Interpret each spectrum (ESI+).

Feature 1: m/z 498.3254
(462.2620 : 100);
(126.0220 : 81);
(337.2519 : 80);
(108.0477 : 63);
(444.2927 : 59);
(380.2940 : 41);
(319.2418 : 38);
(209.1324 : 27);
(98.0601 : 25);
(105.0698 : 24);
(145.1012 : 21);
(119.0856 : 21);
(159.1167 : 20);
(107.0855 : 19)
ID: Ion formula probably C27H48NO5S+. Likely class: Steroids and steroid derivatives. Estimated probability 0.89. Retention 327 s.
Annotated peaks: m/z 98.0601 C5H8NO+ | m/z 105.0698 C8H9+ | m/z 107.0855 C8H11+ | m/z 108.0477 C3H10NOS+ | m/z 119.0856 C9H11+ | m/z 126.0220 C2H8NO3S+ | m/z 145.1012 C11H13+ | m/z 159.1167 C12H15+ | m/z 209.1324 C16H17+ | m/z 319.2418 C24H31+ | m/z 337.2519 C24H33O+ | m/z 380.2940 C26H38NO+ | m/z 444.2927 C27H42NO2S+ (loss of 3 H2O)

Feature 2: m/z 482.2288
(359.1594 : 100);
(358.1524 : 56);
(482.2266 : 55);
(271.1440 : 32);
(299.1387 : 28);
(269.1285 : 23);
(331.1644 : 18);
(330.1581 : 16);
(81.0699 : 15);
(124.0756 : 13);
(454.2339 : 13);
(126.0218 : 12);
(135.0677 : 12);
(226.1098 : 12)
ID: Precursor loses CO to 454.2339. Tentative formulas, best first: C26H32N3O6+, score 0.53. If right, neutral C26H31N3O6, [M+H]+. Assuming C26H32N3O6+: fragments: 454.2339 C25H32N3O5+, 359.1594 C19H23N2O5+, 331.1644 C18H23N2O4+, 299.1387 C17H19N2O3+, 271.1440 C16H19N2O2+, 269.1285 C16H17N2O2+, 124.0756 C7H10NO+, 81.0699 C6H9+. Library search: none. Retention 311 s.

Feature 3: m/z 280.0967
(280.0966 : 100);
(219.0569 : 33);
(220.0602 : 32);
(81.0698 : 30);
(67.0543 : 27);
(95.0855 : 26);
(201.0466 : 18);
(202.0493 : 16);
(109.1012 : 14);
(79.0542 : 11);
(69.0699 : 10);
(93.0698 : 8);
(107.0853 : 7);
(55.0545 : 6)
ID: Precursor loses C6H6 to 202.0493. Low-mass fragments fit 95.0855 C7H11+, 93.0698 C7H9+, 81.0698 C6H9+, 79.0542 C6H7+, 69.0699 C5H9+, 67.0543 C5H7+, 55.0545 C4H7+. No confident formula. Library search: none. Retention 324 s.

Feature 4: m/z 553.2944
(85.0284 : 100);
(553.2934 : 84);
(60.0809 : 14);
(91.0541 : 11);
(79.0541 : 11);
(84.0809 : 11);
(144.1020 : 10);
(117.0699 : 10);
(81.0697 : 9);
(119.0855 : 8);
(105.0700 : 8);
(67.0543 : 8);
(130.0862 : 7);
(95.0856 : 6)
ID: Ion formula probably C26H46N2NaO7S+. Another ion of the same compound would help confirm this. Estimated probability 0.53. Retention 336 s.
Annotated peaks: m/z 60.0809 C3H10N+ | m/z 67.0543 C5H7+ | m/z 79.0541 C6H7+ | m/z 81.0697 C6H9+ | m/z 84.0809 C5H10N+ | m/z 85.0284 C4H5O2+ | m/z 91.0541 C7H7+ | m/z 95.0856 C7H11+ | m/z 105.0700 C8H9+ | m/z 117.0699 C9H9+ | m/z 119.0855 C9H11+ | m/z 130.0862 C6H12NO2+ | m/z 144.1020 C7H14NO2+ | m/z 553.2934 precursor

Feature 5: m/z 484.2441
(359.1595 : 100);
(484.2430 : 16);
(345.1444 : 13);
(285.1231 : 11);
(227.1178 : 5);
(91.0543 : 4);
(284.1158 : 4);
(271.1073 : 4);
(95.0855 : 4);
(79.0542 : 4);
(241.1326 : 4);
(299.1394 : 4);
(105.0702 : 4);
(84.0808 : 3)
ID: Ion formula probably C26H34N3O6+. This spectrum alone may not be enough to confirm it. Estimated probability 0.63. Retention 330 s.
Annotated peaks: m/z 91.0543 C7H7+ | m/z 227.1178 C14H15N2O+ | m/z 285.1231 C16H17N2O3+ | m/z 345.1444 C18H21N2O5+ | m/z 359.1595 C19H23N2O5+ | m/z 484.2430 precursor

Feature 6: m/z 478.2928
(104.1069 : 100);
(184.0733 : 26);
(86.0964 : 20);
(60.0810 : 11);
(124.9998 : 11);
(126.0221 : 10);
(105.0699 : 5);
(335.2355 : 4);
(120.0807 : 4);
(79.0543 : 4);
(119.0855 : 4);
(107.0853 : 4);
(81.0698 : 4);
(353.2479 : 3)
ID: Ion C23H45NO7P+, likely [M+H]+ of C23H44NO7P; structure open. Likely class: Glycerophospholipids. Estimated probability 0.82. Retention 316 s.
Annotated peaks: m/z 60.0810 C3H10N+ | m/z 86.0964 C5H12N+ | m/z 104.1069 C5H14NO+ | m/z 105.0699 C8H9+ | m/z 120.0807 C8H10N+ | m/z 124.9998 C2H6O4P+ | m/z 184.0733 C5H15NO4P+ | m/z 335.2355 C17H36O4P+

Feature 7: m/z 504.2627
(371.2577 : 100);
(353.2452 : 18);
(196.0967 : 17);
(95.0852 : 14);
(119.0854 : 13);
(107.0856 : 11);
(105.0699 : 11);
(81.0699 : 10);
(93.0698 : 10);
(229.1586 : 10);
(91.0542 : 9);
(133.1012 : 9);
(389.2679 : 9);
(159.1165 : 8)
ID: The ion is C24H42NO8S+. Much of the strong signal is not assigned to this ion. Retention 319 s.

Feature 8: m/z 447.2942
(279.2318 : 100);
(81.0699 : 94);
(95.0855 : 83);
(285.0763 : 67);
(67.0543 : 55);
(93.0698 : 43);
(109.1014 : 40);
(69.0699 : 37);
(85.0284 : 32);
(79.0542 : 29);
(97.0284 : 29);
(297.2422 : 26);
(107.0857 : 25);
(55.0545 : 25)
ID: Low-mass fragments fit 109.1014 C8H13+, 107.0857 C8H11+, 97.0284 C5H5O2+, 95.0855 C7H11+, 93.0698 C7H9+, 85.0284 C4H5O2+, 81.0699 C6H9+, 79.0542 C6H7+, 69.0699 C5H9+, 67.0543 C5H7+, 55.0545 C4H7+. Tentative formulas, best first: C23H43O8+, score 0.12. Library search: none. Retention 308 s.

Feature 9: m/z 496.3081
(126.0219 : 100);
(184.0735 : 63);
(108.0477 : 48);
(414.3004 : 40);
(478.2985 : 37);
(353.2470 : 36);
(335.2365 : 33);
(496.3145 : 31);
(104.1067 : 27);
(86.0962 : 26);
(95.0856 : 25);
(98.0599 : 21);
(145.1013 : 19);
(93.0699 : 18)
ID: Precursor loses H2O to 478.2985. Tentative formulas, best first: C27H46NO5S+, score 0.60. Assuming C27H46NO5S+: peaks explained: 478.2985 C27H44NO4S+, 414.3004 C26H40NO3+, 353.2470 C24H33O2+, 335.2365 C24H31O+, 145.1013 C11H13+, 126.0219 C2H8NO3S+, 108.0477 C3H10NOS+, 104.1067 C5H14NO+, 98.0599 C5H8NO+, 95.0856 C7H11+, 93.0699 C7H9+, 86.0962 C5H12N+. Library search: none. Retention 310 s.

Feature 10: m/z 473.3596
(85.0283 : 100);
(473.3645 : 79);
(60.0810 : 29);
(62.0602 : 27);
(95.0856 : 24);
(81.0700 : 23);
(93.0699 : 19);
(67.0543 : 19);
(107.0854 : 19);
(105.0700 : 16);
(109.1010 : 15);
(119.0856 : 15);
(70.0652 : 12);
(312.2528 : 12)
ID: Low-mass fragments fit 119.0856 C9H11+, 109.1010 C8H13+, 107.0854 C8H11+, 105.0700 C8H9+, 95.0856 C7H11+, 93.0699 C7H9+, 85.0283 C4H5O2+, 81.0700 C6H9+, 70.0652 C4H8N+, 67.0543 C5H7+, 62.0602 C2H8NO+, 60.0810 C3H10N+. Often a marker: 85.0283 (the acylcarnitine marker); isomers are possible. Tentative formulas, best first: C25H49N2O6+, score 0.35. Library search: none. Retention 314 s.

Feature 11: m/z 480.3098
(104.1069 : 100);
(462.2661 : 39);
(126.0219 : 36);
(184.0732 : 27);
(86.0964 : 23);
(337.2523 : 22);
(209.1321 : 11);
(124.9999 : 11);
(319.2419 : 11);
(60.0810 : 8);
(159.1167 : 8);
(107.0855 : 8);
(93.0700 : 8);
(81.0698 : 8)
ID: A weak lead: LPC 15:1, C23H46NO7P, [M+H]+. Estimated probability 0.78. Retention 328 s.
Annotated peaks: m/z 60.0810 C3H10N+ | m/z 81.0698 C6H9+ | m/z 86.0964 C5H12N+ | m/z 93.0700 C7H9+ | m/z 104.1069 C5H14NO+ | m/z 107.0855 C8H11+ | m/z 124.9999 C2H6O4P+ | m/z 159.1167 C12H15+ | m/z 184.0732 C5H15NO4P+ | m/z 209.1321 C16H17+

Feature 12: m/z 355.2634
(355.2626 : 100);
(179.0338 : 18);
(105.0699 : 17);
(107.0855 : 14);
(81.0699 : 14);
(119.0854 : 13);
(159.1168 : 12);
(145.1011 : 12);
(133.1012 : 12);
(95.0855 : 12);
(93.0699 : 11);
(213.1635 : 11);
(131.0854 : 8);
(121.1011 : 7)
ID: The ion is C24H35O2+. Likely class: Steroids and steroid derivatives. May be an in-source fragment. Estimated probability 1.00. Retention 339 s.
Annotated peaks: m/z 81.0699 C6H9+ | m/z 93.0699 C7H9+ | m/z 95.0855 C7H11+ | m/z 105.0699 C8H9+ | m/z 107.0855 C8H11+ | m/z 119.0854 C9H11+ | m/z 121.1011 C9H13+ | m/z 131.0854 C10H11+ | m/z 133.1012 C10H13+ | m/z 145.1011 C11H13+ | m/z 159.1168 C12H15+ | m/z 213.1635 C16H21+ | m/z 355.2626 precursor

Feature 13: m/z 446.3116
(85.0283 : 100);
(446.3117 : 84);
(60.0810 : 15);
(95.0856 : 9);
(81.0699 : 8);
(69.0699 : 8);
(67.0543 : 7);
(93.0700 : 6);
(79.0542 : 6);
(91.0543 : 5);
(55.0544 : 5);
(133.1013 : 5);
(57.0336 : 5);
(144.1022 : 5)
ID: A weak lead: CAR 16:1;O3, C23H43NO7, [M+H]+. Estimated probability 0.83. Retention 314 s.
Annotated peaks: m/z 55.0544 C4H7+ | m/z 57.0336 C3H5O+ | m/z 60.0810 C3H10N+ | m/z 67.0543 C5H7+ | m/z 69.0699 C5H9+ | m/z 79.0542 C6H7+ | m/z 81.0699 C6H9+ | m/z 85.0283 C4H5O2+ | m/z 91.0543 C7H7+ | m/z 93.0700 C7H9+ | m/z 95.0856 C7H11+ | m/z 133.1013 C10H13+ | m/z 144.1022 C7H14NO2+ | m/z 446.3117 precursor

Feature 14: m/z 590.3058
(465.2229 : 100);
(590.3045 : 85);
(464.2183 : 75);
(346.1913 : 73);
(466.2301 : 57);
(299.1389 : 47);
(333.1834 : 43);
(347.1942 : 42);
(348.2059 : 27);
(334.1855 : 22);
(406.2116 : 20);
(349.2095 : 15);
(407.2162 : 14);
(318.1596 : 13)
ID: The ion is C33H41N4O6+. Likely class: Tetrapyrroles and derivatives. The selected precursor is its M+1 isotope peak. Estimated probability 0.94. Retention 323 s.

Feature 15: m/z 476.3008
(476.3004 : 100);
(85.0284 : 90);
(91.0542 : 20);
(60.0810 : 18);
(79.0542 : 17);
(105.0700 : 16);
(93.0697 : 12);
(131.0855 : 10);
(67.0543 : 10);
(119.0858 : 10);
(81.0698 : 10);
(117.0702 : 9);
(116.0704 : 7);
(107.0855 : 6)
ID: A weak lead: CAR 20:6;O2, C27H41NO6, [M+H]+. Estimated probability 0.70. Retention 337 s.
Annotated peaks: m/z 60.0810 C3H10N+ | m/z 67.0543 C5H7+ | m/z 79.0542 C6H7+ | m/z 81.0698 C6H9+ | m/z 85.0284 C4H5O2+ | m/z 91.0542 C7H7+ | m/z 93.0697 C7H9+ | m/z 105.0700 C8H9+ | m/z 107.0855 C8H11+ | m/z 116.0704 C5H10NO2+ | m/z 117.0702 C9H9+ | m/z 119.0858 C9H11+ | m/z 131.0855 C10H11+ | m/z 476.3004 precursor

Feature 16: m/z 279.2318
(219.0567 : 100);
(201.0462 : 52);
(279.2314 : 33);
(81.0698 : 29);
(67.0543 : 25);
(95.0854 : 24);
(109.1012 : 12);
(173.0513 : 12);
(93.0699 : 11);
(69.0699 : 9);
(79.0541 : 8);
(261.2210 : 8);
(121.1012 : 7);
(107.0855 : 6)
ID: The ion is C18H31O2+. Retention 323 s.

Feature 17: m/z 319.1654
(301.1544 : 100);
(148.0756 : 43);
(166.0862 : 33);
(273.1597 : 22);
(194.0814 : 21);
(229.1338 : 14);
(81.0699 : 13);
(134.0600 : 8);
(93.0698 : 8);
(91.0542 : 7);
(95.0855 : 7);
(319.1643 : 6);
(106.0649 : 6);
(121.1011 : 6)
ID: Ion C17H23N2O4+, likely [M+H]+ of C17H22N2O4; structure open. This scan alone may not settle the call. Estimated probability 0.83. Retention 312 s.
Annotated peaks: m/z 81.0699 C6H9+ | m/z 91.0542 C7H7+ | m/z 93.0698 C7H9+ | m/z 95.0855 C7H11+ | m/z 106.0649 C7H8N+ | m/z 121.1011 C9H13+ | m/z 134.0600 C8H8NO+ | m/z 148.0756 C9H10NO+ | m/z 166.0862 C9H12NO2+ | m/z 194.0814 C10H12NO3+ | m/z 229.1338 C14H17N2O+ (loss of C3H6O3) | m/z 273.1597 C16H21N2O2+ (loss of CH2O2) | m/z 301.1544 C17H21N2O3+ (loss of H2O) | m/z 319.1643 precursor

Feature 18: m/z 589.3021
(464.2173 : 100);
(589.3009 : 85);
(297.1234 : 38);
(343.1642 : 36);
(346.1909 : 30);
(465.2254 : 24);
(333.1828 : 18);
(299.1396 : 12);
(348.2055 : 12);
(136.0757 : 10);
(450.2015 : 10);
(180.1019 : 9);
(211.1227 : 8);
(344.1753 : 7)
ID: Ion C33H41N4O6+, likely [M+H]+ of C33H40N4O6; structure open. Likely class: Tetrapyrroles and derivatives. Estimated probability 0.90. Retention 326 s.
Annotated peaks: m/z 136.0757 C8H10NO+ | m/z 180.1019 C10H14NO2+ | m/z 211.1227 C14H15N2+ | m/z 297.1234 C17H17N2O3+ | m/z 299.1396 C17H19N2O3+ | m/z 333.1828 C21H23N3O+• | m/z 343.1642 C19H23N2O4+ | m/z 344.1753 C22H22N3O+ | m/z 346.1909 C22H24N3O+ | m/z 348.2055 C19H28N2O4+• | m/z 450.2015 C25H28N3O5+ | m/z 464.2173 C26H30N3O5+ | m/z 589.3009 precursor
Chance of each structure for C33H40N4O6 [M+H]+: 12% CC=C1C(=Cc2[nH]c(C=C3N=C(CC4NC(=O)C(CC)=C4C)C(C)=C3CCC(=O)O)c(CCC(=O)O)c2C)NC(=O)C1C (in silico) | 88% something else

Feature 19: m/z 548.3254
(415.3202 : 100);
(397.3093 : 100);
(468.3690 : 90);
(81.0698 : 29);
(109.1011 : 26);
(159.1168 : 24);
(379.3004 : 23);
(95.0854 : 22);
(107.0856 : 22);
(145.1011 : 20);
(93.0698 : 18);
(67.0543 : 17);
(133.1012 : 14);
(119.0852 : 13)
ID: The ion is C27H50NO8S+. Likely class: Steroids and steroid derivatives. Estimated probability 1.00. Retention 339 s.
Annotated peaks: m/z 67.0543 C5H7+ | m/z 81.0698 C6H9+ | m/z 93.0698 C7H9+ | m/z 95.0854 C7H11+ | m/z 107.0856 C8H11+ | m/z 109.1011 C8H13+ | m/z 119.0852 C9H11+ | m/z 133.1012 C10H13+ | m/z 145.1011 C11H13+ | m/z 159.1168 C12H15+ | m/z 468.3690 C27H50NO5+ (loss of SO3)

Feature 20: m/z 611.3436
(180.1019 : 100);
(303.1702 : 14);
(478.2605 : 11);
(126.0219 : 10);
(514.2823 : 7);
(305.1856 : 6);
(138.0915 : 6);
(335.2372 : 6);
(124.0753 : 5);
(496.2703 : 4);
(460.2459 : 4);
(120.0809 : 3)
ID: Ion formula probably C33H47N4O7+. Another ion of the same compound would help confirm this. Estimated probability 0.65. Retention 318 s.
Annotated peaks: m/z 124.0753 C7H10NO+ | m/z 138.0915 C8H12NO+ | m/z 180.1019 C10H14NO2+ | m/z 303.1702 C17H23N2O3+ | m/z 305.1856 C17H25N2O3+ | m/z 335.2372 C24H31O+ | m/z 478.2605 C29H36NO5+ | m/z 496.2703 C29H38NO6+

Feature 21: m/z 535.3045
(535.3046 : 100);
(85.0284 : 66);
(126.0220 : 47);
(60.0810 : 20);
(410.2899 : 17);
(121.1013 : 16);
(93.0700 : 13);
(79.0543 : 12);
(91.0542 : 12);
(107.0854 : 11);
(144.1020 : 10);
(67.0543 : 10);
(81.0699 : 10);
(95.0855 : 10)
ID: Ion C25H47N2O8S+, likely [M+H]+ of C25H46N2O8S; structure open. This scan alone may not settle the call. Estimated probability 0.77. Retention 311 s.
Annotated peaks: m/z 60.0810 C3H10N+ | m/z 67.0543 C5H7+ | m/z 79.0543 C6H7+ | m/z 81.0699 C6H9+ | m/z 85.0284 C4H5O2+ | m/z 91.0542 C7H7+ | m/z 93.0700 C7H9+ | m/z 95.0855 C7H11+ | m/z 107.0854 C8H11+ | m/z 121.1013 C9H13+ | m/z 126.0220 C2H8NO3S+ | m/z 144.1020 C7H14NO2+ | m/z 410.2899 C23H40NO5+ | m/z 535.3046 precursor
Chance of each structure for C25H46N2O8S [M+H]+: 13% C[N+](C)(C)CC(CC(=O)[O-])OC(=O)CCCCCCCC=CCCCCCC(=O)NCCS(=O)(=O)O (in silico) | 87% something else

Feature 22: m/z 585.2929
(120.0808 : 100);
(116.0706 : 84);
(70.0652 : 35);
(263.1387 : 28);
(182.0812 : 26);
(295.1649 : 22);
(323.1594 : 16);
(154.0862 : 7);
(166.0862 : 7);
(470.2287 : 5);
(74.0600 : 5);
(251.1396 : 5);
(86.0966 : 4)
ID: Ion C30H41N4O8+, likely [M+H]+ of C30H40N4O8; structure open. Likely class: Carboxylic acids and derivatives. Estimated probability 0.89. Retention 316 s.
Annotated peaks: m/z 70.0652 C4H8N+ | m/z 74.0600 C3H8NO+ | m/z 86.0966 C5H12N+ | m/z 116.0706 C5H10NO2+ | m/z 120.0808 C8H10N+ | m/z 154.0862 C8H12NO2+ | m/z 166.0862 C9H12NO2+ | m/z 182.0812 C9H12NO3+ | m/z 251.1396 C13H19N2O3+ | m/z 263.1387 C14H19N2O3+ | m/z 295.1649 C15H23N2O4+ | m/z 323.1594 C16H23N2O5+ | m/z 470.2287 C25H32N3O6+

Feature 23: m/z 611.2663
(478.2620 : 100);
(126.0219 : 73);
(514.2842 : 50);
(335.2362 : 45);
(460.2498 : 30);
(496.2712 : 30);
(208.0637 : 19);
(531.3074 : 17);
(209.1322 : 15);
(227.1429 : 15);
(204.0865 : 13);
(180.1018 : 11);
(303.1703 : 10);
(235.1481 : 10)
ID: Ion C26H47N2O10S2+, likely [M+NH4]+ of C26H43NO10S2; structure open. Estimated probability 0.84. Retention 307 s.
Annotated peaks: m/z 126.0219 C2H8NO3S+ | m/z 180.1018 C10H14NO2+ | m/z 208.0637 C7H14NO4S+ | m/z 227.1429 C16H19O+ | m/z 303.1703 C17H23N2O3+ | m/z 460.2498 C23H40O7S+• | m/z 514.2842 C26H44NO7S+ (loss of H3NO3S)
Chance of each structure for C26H43NO10S2 [M+NH4]+: 6% CC(CCC(=O)NCCS(=O)(=O)O)C1CCC2C3C(=O)CC4CC(OS(=O)(=O)O)CCC4(C)C3CC(O)C12C (in silico) | 4% CC(CCC(=O)NCCS(=O)(=O)O)C1CCC2C3C(OS(=O)(=O)O)CC4CC(=O)CCC4(C)C3CC(O)C12C (in silico) | 90% something else

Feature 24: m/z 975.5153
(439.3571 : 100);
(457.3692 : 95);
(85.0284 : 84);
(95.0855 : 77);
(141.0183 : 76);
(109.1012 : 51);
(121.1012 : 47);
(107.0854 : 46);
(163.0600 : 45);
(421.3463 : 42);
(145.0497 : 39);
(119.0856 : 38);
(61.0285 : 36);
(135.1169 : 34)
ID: Low-mass fragments fit 145.0497 C6H9O4+, 141.0183 C6H5O4+, 135.1169 C10H15+, 121.1012 C9H13+, 119.0856 C9H11+, 109.1012 C8H13+, 107.0854 C8H11+, 95.0855 C7H11+, 85.0284 C4H5O2+, 61.0285 C2H5O2+. No confident formula. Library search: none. Retention 317 s.

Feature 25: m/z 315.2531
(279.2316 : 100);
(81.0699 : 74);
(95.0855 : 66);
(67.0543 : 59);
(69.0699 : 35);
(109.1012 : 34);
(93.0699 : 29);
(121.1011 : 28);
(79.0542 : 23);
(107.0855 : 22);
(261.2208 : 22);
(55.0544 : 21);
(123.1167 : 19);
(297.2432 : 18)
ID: A weak lead: FA 18:1;O2, C18H34O4, [M+H]+. Estimated probability 0.55. Retention 324 s.
Annotated peaks: m/z 55.0544 C4H7+ | m/z 67.0543 C5H7+ | m/z 69.0699 C5H9+ | m/z 79.0542 C6H7+ | m/z 81.0699 C6H9+ | m/z 93.0699 C7H9+ | m/z 95.0855 C7H11+ | m/z 107.0855 C8H11+ | m/z 109.1012 C8H13+ | m/z 121.1011 C9H13+ | m/z 123.1167 C9H15+ | m/z 261.2208 C18H29O+ (loss of 3 H2O) | m/z 279.2316 C18H31O2+ (loss of 2 H2O) | m/z 297.2432 C18H33O3+ (loss of H2O)

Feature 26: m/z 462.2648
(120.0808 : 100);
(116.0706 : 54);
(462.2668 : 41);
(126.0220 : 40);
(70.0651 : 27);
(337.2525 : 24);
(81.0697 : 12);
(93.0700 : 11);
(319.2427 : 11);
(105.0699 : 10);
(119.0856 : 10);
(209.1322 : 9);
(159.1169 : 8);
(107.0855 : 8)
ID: Low-mass fragments fit 159.1169 C12H15+, 120.0808 C8H10N+, 119.0856 C9H11+, 116.0706 C5H10NO2+, 107.0855 C8H11+, 105.0699 C8H9+, 93.0700 C7H9+, 81.0697 C6H9+, 70.0651 C4H8N+. Often a marker: 120.0808 (phenylalanine immonium), 70.0651 (proline immonium); isomers are possible. No confident formula. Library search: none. Retention 319 s.

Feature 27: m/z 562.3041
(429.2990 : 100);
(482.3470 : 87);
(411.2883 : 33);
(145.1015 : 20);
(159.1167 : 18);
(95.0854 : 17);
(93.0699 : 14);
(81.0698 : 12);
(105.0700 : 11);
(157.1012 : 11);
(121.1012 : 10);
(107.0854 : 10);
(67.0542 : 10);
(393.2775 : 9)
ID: Ion formula probably C27H48NO9S+. Estimated probability 0.76. Retention 335 s.
Annotated peaks: m/z 67.0542 C5H7+ | m/z 81.0698 C6H9+ | m/z 93.0699 C7H9+ | m/z 95.0854 C7H11+ | m/z 105.0700 C8H9+ | m/z 107.0854 C8H11+ | m/z 121.1012 C9H13+ | m/z 145.1015 C11H13+ | m/z 157.1012 C12H13+ | m/z 159.1167 C12H15+ | m/z 482.3470 C27H48NO6+ (loss of SO3)

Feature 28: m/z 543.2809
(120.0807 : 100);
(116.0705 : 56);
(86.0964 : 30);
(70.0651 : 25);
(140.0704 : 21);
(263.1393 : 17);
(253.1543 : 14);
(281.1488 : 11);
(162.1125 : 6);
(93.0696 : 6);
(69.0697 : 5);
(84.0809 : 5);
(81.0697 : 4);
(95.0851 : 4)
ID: Low-mass fragments fit 162.1125 C7H16NO3+, 140.0704 C7H10NO2+, 120.0807 C8H10N+, 116.0705 C5H10NO2+, 93.0696 C7H9+, 86.0964 C5H12N+, 70.0651 C4H8N+. Often a marker: 120.0807 (phenylalanine immonium), 86.0964 (leucine or isoleucine immonium), 70.0651 (proline immonium); isomers are possible. Tentative formulas, best first: C28H39N4O7+, score 0.10. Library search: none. Retention 333 s.

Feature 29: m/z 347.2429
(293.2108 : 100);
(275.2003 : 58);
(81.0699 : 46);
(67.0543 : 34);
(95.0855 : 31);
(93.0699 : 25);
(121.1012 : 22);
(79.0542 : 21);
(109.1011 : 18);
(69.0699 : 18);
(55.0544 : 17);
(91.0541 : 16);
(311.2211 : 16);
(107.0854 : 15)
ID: Ion C18H35O6+, likely [M+H]+ of C18H34O6; structure open. Likely class: Fatty Acyls. Estimated probability 0.98. Retention 317 s.
Annotated peaks: m/z 55.0544 C4H7+ | m/z 67.0543 C5H7+ | m/z 69.0699 C5H9+ | m/z 79.0542 C6H7+ | m/z 81.0699 C6H9+ | m/z 91.0541 C7H7+ | m/z 93.0699 C7H9+ | m/z 95.0855 C7H11+ | m/z 107.0854 C8H11+ | m/z 109.1011 C8H13+ | m/z 121.1012 C9H13+ | m/z 275.2003 C18H27O2+ (loss of H8O4) | m/z 293.2108 C18H29O3+ (loss of 3 H2O) | m/z 311.2211 C18H31O4+ (loss of 2 H2O)
Chance of each structure for C18H34O6 [M+H]+: 30% Phloionic acid, O=C(O)CCCCCCCC(O)C(O)CCCCCCCC(=O)O | 70% something else

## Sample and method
Species: Mus musculus
Instrument: Q Exactive
Material: feces
Method: Q Exactive
Strain: C57BL/6J
Data set: Hyperglycemic Gut Antibiotic Resilience
